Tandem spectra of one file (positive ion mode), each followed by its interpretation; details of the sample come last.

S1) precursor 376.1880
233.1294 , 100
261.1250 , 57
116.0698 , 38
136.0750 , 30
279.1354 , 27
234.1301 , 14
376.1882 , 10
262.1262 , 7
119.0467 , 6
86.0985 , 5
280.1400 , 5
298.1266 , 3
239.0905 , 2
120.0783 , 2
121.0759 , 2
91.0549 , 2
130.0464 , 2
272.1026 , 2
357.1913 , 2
[M+H]+ of C19H25N3O5; probably Pro-Tyr-Pro, O=C(NC(Cc1ccc(O)cc1)C(=O)N1CCCC1C(=O)O)C1CCCN1 or a near isomer. Estimated probability 0.73. Retention time: 73 s.
Ranked candidates for C19H25N3O5 [M+H]+: 73% Pro-Tyr-Pro, O=C(NC(Cc1ccc(O)cc1)C(=O)N1CCCC1C(=O)O)C1CCCN1; 27% not listed
Fragment ions: m/z 376.1882 C19H26N3O5+ (precursor); m/z 279.1354 C17H17N3O+•; m/z 261.1250 C17H15N3+•; m/z 233.1294 C13H17N2O2+; m/z 136.0750 C8H10NO+; m/z 116.0698 C5H10NO2+

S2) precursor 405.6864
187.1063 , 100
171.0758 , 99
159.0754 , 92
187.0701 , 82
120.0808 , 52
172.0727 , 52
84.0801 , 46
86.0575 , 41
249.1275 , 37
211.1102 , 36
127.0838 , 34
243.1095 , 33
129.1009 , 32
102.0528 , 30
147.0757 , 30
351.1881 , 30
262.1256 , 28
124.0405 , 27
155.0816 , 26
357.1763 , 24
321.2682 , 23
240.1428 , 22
Low-mass fragments fit 147.0757 C5H11N2O3+, 120.0808 C8H10N+, 84.0801 C5H10N+. Commonly read as 120.0808 (phenylalanine immonium), 84.0801 (lysine or pipecolate immonium), though other structures fit. Retention time: 75 s.

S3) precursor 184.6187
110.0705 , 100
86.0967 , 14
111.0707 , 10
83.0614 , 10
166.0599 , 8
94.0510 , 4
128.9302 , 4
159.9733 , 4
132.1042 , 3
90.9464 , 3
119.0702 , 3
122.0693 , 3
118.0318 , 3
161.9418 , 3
Unknown. Retention time: 73 s.

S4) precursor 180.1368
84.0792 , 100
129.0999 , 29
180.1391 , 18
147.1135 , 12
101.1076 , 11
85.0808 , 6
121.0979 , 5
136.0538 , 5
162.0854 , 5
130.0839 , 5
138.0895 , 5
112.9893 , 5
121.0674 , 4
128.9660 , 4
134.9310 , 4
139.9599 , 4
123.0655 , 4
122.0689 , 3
Ion formula probably C11H18NO+. A better scan would help confirm this. Some main peaks are unassigned, so the spectrum may be mixed. Retention time: 74 s.

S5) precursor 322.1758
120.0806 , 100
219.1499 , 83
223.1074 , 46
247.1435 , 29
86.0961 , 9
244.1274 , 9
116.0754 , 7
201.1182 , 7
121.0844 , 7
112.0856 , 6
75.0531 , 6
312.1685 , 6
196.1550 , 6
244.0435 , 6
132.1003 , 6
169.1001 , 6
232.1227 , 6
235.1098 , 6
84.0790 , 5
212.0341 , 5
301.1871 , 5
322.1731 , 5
[M+H]+ of C16H23N3O4; probably Val-Phe-Gly, CC(C)C(N)C(=O)NC(Cc1ccccc1)C(=O)NCC(=O)O or a near isomer. Estimated probability 0.73. Retention time: 76 s.
Ranked candidates for C16H23N3O4 [M+H]+: 73% Val-Phe-Gly, CC(C)C(N)C(=O)NC(Cc1ccccc1)C(=O)NCC(=O)O; 27% not listed
Fragment ions: m/z 322.1731 C16H24N3O4+ (precursor); m/z 247.1435 C14H19N2O2+ (C2H5NO2 lost); m/z 244.1274 C10H18N3O4+ (C6H6 lost); m/z 223.1074 C11H15N2O3+ (C5H9NO lost); m/z 219.1499 C13H19N2O+; m/z 169.1001 C13H13+; m/z 120.0806 C8H10N+; m/z 112.0856 C5H10N3+; m/z 86.0961 C5H12N+

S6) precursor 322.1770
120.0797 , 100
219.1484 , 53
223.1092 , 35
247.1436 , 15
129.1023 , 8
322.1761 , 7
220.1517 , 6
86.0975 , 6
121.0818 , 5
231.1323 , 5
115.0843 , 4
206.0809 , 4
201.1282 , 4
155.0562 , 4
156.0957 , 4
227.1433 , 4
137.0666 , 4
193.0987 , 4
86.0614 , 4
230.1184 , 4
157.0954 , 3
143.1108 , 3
[M+H]+ of C16H23N3O4; probably Val-Phe-Gly, CC(C)C(N)C(=O)NC(Cc1ccccc1)C(=O)NCC(=O)O or a near isomer. Estimated probability 0.75. Retention time: 75 s.
Ranked candidates for C16H23N3O4 [M+H]+: 75% Val-Phe-Gly, CC(C)C(N)C(=O)NC(Cc1ccccc1)C(=O)NCC(=O)O; 25% not listed
Fragment ions: m/z 322.1761 C16H24N3O4+ (precursor); m/z 247.1436 C14H19N2O2+ (C2H5NO2 lost); m/z 231.1323 C10H19N2O4+ (C6H5N lost); m/z 223.1092 C14H13N3+•; m/z 219.1484 C13H19N2O+; m/z 206.0809 C11H12NO3+; m/z 201.1282 C14H17O+; m/z 129.1023 C6H13N2O+; m/z 120.0797 C8H10N+

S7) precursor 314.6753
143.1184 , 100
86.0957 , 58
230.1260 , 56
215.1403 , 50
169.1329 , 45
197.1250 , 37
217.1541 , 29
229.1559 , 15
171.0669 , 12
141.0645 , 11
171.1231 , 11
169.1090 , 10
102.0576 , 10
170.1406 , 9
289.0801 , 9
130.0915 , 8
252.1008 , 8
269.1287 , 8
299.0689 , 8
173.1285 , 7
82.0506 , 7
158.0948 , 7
Low-mass fragments fit 86.0957 C5H12N+. Commonly read as 86.0957 (leucine or isoleucine immonium), though other structures fit. Retention time: 73 s.

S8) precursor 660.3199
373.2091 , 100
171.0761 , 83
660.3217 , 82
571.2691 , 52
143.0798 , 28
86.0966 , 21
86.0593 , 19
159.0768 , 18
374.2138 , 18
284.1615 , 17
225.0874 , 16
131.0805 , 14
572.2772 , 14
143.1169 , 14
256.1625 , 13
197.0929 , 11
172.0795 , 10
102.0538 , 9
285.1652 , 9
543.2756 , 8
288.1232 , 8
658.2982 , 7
Ion formula probably C27H46N7O12+. Estimated probability 0.52. Retention time: 80 s.
Fragment ions: m/z 660.3217 C27H46N7O12+ (precursor); m/z 571.2691 C24H39N6O10+ (C3H7NO2 lost); m/z 543.2756 C23H39N6O9+; m/z 256.1625 C7H22N5O5+; m/z 197.0929 C9H13N2O3+; m/z 171.0761 C7H11N2O3+; m/z 159.0768 C6H11N2O3+; m/z 143.1169 C7H15N2O+; m/z 131.0805 C5H11N2O2+; m/z 102.0538 C4H8NO2+; m/z 86.0966 C5H12N+; m/z 86.0593 C4H8NO+

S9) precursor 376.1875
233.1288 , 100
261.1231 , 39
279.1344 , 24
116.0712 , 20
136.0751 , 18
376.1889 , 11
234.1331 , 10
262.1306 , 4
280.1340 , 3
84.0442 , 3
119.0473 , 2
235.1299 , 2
[M+H]+ of C19H25N3O5; probably Pro-Tyr-Pro, O=C(NC(Cc1ccc(O)cc1)C(=O)N1CCCC1C(=O)O)C1CCCN1 or a near isomer. Estimated probability 0.74. Retention time: 72 s.
Ranked candidates for C19H25N3O5 [M+H]+: 74% Pro-Tyr-Pro, O=C(NC(Cc1ccc(O)cc1)C(=O)N1CCCC1C(=O)O)C1CCCN1; 26% not listed
Fragment ions: m/z 376.1889 C19H26N3O5+ (precursor); m/z 279.1344 C14H19N2O4+ (C5H7NO lost); m/z 261.1231 C14H17N2O3+; m/z 233.1288 C13H17N2O2+; m/z 136.0751 C8H10NO+; m/z 116.0712 C5H10NO2+

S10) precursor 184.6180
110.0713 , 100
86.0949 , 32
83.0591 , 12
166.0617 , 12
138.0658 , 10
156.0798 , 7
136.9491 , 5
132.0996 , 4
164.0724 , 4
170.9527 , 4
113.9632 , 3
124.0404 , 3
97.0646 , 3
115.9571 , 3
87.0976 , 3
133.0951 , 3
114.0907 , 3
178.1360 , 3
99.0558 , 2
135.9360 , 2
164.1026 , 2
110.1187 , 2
Unknown. Retention time: 76 s.

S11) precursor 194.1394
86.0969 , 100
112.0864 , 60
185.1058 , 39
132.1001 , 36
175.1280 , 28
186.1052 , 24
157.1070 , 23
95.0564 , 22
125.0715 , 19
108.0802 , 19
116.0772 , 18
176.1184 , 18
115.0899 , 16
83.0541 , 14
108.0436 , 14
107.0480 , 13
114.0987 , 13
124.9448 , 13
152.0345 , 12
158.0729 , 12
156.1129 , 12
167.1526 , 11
Ion formula probably C8H20NO4+. A better scan would help confirm this. Some main peaks are unassigned, so the spectrum may be mixed. Retention time: 78 s.

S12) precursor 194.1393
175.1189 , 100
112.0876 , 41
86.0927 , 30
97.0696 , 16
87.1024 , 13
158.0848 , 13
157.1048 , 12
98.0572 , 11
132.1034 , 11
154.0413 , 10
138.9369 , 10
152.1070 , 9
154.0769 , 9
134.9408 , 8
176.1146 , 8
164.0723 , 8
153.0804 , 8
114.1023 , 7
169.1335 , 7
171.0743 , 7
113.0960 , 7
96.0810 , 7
Ion formula probably C8H20NO4+. A better scan would help confirm this. Estimated probability 0.72. Retention time: 79 s.
Fragment ions: m/z 113.0960 C7H13O+ (CH7NO3 lost); m/z 96.0810 C6H10N+ (C2H10O4 lost)

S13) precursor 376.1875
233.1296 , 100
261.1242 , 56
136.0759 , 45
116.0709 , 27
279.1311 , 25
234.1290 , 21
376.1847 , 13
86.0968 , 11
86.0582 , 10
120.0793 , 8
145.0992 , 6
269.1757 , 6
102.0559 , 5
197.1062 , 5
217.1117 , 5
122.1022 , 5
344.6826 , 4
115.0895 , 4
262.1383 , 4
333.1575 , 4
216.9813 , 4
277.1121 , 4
The ion is C19H26N3O5+. Estimated probability 0.98. Retention time: 74 s.
Fragment ions: m/z 376.1847 C19H26N3O5+ (precursor); m/z 279.1311 C14H19N2O4+ (C5H7NO lost); m/z 262.1383 C10H20N3O5+; m/z 261.1242 C14H17N2O3+; m/z 197.1062 C13H13N2+; m/z 136.0759 C8H10NO+; m/z 120.0793 C8H10N+; m/z 116.0709 C5H10NO2+; m/z 102.0559 C4H8NO2+; m/z 86.0968 C5H12N+

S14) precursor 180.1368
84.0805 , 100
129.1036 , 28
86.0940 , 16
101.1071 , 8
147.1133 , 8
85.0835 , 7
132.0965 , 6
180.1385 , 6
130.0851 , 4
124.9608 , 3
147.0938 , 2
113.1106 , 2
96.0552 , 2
Ion formula probably C11H18NO+. A better scan would help confirm this. Estimated probability 0.78. Retention time: 73 s.
Fragment ions: m/z 180.1385 C11H18NO+ (precursor); m/z 84.0805 C5H10N+ (C6H8O lost)

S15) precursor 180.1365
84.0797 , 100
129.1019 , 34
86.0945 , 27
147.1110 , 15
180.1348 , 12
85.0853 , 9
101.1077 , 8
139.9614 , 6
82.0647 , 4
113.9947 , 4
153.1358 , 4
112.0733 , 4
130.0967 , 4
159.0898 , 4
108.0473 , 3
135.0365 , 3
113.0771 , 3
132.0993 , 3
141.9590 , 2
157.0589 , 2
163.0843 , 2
Low-mass fragments fit 101.1077 C5H13N2+, 84.0797 C5H10N+. Commonly read as 84.0797 (lysine or pipecolate immonium), though other structures fit. Retention time: 71 s.

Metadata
Source given for the study: Homo sapiens
Instrument: maXis
Preparation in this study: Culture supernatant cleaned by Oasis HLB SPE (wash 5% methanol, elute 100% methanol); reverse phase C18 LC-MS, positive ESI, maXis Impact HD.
Run details: method: C18 reverse phase, positive ESI, maXis Impact HD; setting: aerobic; material: culture supernatant; strain: Staphylococcus hominis SK119; medium: brain heart infusion broth; extract: SPE, 100% methanol elution
Data set: HMP cultures full set
